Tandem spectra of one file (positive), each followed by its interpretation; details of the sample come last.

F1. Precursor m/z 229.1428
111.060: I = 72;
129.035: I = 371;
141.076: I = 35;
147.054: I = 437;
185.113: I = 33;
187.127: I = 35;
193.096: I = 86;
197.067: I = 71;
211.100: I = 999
Best ion formula, uncertain: C12H21O4+. This scan alone may not settle the call. Some main peaks are unassigned, so the spectrum may be mixed. Observed at 614 s.

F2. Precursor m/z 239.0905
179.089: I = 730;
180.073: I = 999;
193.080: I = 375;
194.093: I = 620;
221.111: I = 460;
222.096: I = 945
Best ion formula, uncertain: C12H15O5+. This scan alone may not settle the call. Some main peaks are unassigned, so the spectrum may be mixed. Observed at 615 s.

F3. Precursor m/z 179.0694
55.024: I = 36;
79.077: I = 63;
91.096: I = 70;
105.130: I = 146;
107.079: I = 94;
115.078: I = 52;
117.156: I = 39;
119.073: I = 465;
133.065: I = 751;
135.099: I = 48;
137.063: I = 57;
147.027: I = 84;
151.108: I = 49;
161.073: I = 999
Best ion formula, uncertain: C10H11O3+. This scan alone may not settle the call. Some main peaks are unassigned, so the spectrum may be mixed. Observed at 615 s.

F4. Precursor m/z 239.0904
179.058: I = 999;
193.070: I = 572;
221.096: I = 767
Best ion formula, uncertain: C12H15O5+. This scan alone may not settle the call. Some main peaks are unassigned, so the spectrum may be mixed. Observed at 616 s.

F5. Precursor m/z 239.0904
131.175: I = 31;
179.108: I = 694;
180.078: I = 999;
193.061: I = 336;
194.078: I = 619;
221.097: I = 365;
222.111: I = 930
Best ion formula, uncertain: C12H15O5+. This scan alone may not settle the call. Some main peaks are unassigned, so the spectrum may be mixed. Observed at 616 s.

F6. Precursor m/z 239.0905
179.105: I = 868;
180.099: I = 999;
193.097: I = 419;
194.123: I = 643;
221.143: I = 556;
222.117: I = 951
Best ion formula, uncertain: C12H15O5+. This scan alone may not settle the call. Some main peaks are unassigned, so the spectrum may be mixed. Observed at 617 s.

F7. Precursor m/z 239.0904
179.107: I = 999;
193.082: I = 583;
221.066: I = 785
Best ion formula, uncertain: C12H15O5+. This scan alone may not settle the call. Observed at 618 s.

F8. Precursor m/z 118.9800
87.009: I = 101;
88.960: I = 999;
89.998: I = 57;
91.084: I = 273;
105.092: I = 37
Reads as inorganic or metal-containing ion. This scan alone may not settle the call. Observed at 618 s.

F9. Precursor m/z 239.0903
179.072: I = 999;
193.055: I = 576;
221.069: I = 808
Best ion formula, uncertain: C12H15O5+. This scan alone may not settle the call. Some main peaks are unassigned, so the spectrum may be mixed. Observed at 619 s.

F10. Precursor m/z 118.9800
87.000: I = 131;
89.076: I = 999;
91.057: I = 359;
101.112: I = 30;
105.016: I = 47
Reads as inorganic or metal-containing ion. This scan alone may not settle the call. Observed at 619 s.

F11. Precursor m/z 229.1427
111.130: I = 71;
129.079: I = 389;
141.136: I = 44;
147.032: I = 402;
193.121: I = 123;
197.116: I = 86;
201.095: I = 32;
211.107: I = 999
Best ion formula, uncertain: C12H21O4+. This scan alone may not settle the call. Some main peaks are unassigned, so the spectrum may be mixed. Observed at 619 s.

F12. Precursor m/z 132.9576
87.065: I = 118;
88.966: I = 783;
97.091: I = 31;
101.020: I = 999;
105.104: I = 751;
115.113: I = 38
Reads as inorganic or metal-containing ion. This scan alone may not settle the call. Observed at 619 s.

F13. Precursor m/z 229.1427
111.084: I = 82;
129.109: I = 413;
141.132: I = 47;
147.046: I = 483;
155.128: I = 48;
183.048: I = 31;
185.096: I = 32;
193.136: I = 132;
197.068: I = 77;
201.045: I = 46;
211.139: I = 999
Best ion formula, uncertain: C12H21O4+. This scan alone may not settle the call. Some main peaks are unassigned, so the spectrum may be mixed. Observed at 620 s.

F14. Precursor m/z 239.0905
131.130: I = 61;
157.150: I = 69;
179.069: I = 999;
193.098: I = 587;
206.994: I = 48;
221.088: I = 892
Best ion formula, uncertain: C12H15O5+. This scan alone may not settle the call. Some main peaks are unassigned, so the spectrum may be mixed. Observed at 620 s.

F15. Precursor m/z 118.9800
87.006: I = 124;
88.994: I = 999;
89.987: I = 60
Reads as inorganic or metal-containing ion. This scan alone may not settle the call. Observed at 620 s.

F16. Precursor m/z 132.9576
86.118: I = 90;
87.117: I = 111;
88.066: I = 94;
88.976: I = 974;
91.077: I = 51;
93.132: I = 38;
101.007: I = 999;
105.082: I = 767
Reads as inorganic or metal-containing ion. This scan alone may not settle the call. Observed at 620 s.

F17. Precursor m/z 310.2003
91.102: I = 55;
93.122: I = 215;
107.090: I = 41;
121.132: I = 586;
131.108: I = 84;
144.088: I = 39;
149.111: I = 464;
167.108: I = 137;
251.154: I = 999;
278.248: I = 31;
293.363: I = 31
Best ion formula, uncertain: C15H29NNaO4+. Another ion of the same compound would help confirm this. Some main peaks are unassigned, so the spectrum may be mixed. Observed at 620 s.

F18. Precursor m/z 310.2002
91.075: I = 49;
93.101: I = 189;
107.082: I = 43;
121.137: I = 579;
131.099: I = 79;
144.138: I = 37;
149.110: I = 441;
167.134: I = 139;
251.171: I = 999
The ion is C15H29NNaO4+. Another ion of the same compound would help confirm this. Some main peaks are unassigned, so the spectrum may be mixed. Observed at 621 s.

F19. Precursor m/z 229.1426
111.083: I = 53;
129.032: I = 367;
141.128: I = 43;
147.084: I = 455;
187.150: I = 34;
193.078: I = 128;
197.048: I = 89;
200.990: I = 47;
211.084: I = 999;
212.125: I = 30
Best ion formula, uncertain: C12H21O4+. This scan alone may not settle the call. Some main peaks are unassigned, so the spectrum may be mixed. Observed at 621 s.

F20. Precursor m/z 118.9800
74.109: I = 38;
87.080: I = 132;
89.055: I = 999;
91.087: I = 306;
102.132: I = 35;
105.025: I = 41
Reads as inorganic or metal-containing ion. This scan alone may not settle the call. Observed at 621 s.

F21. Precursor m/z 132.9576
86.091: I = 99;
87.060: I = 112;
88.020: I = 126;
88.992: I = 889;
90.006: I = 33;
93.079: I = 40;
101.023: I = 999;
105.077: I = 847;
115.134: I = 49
Reads as inorganic or metal-containing ion. This scan alone may not settle the call. Observed at 621 s.

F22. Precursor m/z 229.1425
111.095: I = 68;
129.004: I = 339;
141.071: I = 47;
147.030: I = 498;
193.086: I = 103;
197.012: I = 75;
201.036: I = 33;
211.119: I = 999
The ion is C12H21O4+. This scan alone may not settle the call. Some main peaks are unassigned, so the spectrum may be mixed. Observed at 622 s.

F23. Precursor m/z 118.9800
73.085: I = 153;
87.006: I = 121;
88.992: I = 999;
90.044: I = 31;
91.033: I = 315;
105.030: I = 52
Reads as inorganic or metal-containing ion. This scan alone may not settle the call. Observed at 622 s.

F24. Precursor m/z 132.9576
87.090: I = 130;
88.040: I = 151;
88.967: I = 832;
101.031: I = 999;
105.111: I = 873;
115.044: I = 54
Reads as inorganic or metal-containing ion. This scan alone may not settle the call. Observed at 622 s.

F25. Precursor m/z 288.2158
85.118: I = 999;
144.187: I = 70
Best ion formula, uncertain: C15H30NO4+. This scan alone may not settle the call. Some main peaks are unassigned, so the spectrum may be mixed. Observed at 622 s.

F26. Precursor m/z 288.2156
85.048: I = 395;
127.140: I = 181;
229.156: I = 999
Best ion formula, uncertain: C15H30NO4+. This scan alone may not settle the call. Some main peaks are unassigned, so the spectrum may be mixed. Observed at 623 s.

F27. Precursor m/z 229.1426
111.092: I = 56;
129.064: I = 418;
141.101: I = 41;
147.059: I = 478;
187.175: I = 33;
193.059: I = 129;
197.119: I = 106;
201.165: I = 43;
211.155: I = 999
The ion is C12H21O4+. This scan alone may not settle the call. Some main peaks are unassigned, so the spectrum may be mixed. Observed at 623 s.

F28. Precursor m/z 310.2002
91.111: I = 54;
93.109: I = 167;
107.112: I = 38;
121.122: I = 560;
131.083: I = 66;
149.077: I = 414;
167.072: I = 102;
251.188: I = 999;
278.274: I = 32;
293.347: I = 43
Best ion formula, uncertain: C15H29NNaO4+. Another ion of the same compound would help confirm this. Some main peaks are unassigned, so the spectrum may be mixed. Observed at 623 s.

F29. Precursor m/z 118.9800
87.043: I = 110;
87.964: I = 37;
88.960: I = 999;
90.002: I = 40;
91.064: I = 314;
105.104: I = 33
Reads as inorganic or metal-containing ion. This scan alone may not settle the call. Observed at 623 s.

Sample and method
Instrument: LTQ Orbitrap Velos (Thermo Scientific)
Study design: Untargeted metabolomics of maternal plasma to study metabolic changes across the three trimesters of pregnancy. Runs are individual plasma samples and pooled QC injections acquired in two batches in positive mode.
This injection: run type: pooled QC
Data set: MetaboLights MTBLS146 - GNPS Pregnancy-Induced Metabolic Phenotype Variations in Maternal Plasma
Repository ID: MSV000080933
